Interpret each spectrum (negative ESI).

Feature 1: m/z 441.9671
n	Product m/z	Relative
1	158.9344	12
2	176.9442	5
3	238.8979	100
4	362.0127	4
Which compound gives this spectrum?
Reads as inorganic or metal-containing ion. (p = 0.65). Retention 7.4 min.

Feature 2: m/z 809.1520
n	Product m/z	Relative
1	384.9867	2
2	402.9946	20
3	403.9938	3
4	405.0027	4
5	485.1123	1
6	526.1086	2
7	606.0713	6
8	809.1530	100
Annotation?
Tentative composition C25H39N4O22P2-. (p = 0.69). Retention 7.3 min.
Chance of each structure for C25H40N4O22P2 [M-H]-: CC(=O)NC1C(OC2C(O)C(CO)OC(OP(=O)(O)OP(=O)(O)OCC3OC(n4ccc(=O)[nH]c4=O)C(O)C3O)C2NC(C)=O)OC(CO)C(O)C1O (0.24); CC(=O)NC1C(OC2C(CO)OC(OP(=O)(O)OP(=O)(O)OCC3OC(n4ccc(=O)[nH]c4=O)C(O)C3O)C(NC(C)=O)C2O)OC(CO)C(O)C1O (0.18); not listed (0.58)

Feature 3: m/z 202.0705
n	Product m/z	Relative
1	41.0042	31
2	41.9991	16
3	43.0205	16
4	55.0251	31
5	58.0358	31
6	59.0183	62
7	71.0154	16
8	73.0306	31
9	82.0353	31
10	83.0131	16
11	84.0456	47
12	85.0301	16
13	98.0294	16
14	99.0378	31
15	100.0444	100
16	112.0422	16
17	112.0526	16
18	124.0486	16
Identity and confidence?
Ion formula C8H12NO5-; adduct and structure open. A better scan would help confirm this. Much of the strong signal is not assigned to this ion. Retention 7.3 min.

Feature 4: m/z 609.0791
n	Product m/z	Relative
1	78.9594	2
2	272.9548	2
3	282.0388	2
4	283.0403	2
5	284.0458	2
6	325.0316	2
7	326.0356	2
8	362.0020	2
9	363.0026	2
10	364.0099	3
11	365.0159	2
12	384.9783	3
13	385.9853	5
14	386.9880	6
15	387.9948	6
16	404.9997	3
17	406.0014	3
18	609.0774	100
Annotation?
Tentative composition C17H27N2O18P2-. This ion alone may not settle the call. (p = 0.62). Retention 7.4 min.
Fragment ions: 609.0774 C17H27N2O18P2- (precursor); 386.9880 C10H13O12P2-; 78.9594 O3P-

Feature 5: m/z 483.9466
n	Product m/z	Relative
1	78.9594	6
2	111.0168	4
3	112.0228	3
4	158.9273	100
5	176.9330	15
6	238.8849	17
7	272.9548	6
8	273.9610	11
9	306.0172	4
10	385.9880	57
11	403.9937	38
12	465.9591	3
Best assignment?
Reads as inorganic or metal-containing ion. (p = 0.80). Retention 7.4 min.

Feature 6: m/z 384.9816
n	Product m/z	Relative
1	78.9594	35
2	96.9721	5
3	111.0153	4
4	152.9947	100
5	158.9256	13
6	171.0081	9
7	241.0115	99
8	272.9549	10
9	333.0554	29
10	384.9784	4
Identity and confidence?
[M-H-H2O]- of C9H14N2O12P2, probably Uridine 5'-diphosphate, O=c1ccn(C2OC(COP(=O)(O)OP(=O)(O)O)C(O)C2O)c(=O)[nH]1. Likely class: Pyrimidine nucleotides. This ion alone may not settle the call. (p = 0.78). Retention 7.3 min.
Fragment ions: 78.9594 O3P- metaphosphate

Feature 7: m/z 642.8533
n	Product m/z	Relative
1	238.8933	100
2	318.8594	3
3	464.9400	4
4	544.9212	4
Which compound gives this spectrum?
Reads as inorganic or metal-containing ion. (p = 0.65). Retention 7.3 min.

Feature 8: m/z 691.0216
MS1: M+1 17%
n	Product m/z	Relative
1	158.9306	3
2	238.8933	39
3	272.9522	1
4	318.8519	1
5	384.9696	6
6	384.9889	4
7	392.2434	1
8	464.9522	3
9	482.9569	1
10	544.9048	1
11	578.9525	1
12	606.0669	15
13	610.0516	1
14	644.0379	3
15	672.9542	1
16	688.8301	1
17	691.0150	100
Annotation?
Reads as inorganic or metal-containing ion. (p = 0.65). Retention 7.3 min.

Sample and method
Sample origin: Homo sapiens
MS platform: ABI Sciex 6600 TripleTOF
Genotype: wild type
Material: Cultured cells
Strain: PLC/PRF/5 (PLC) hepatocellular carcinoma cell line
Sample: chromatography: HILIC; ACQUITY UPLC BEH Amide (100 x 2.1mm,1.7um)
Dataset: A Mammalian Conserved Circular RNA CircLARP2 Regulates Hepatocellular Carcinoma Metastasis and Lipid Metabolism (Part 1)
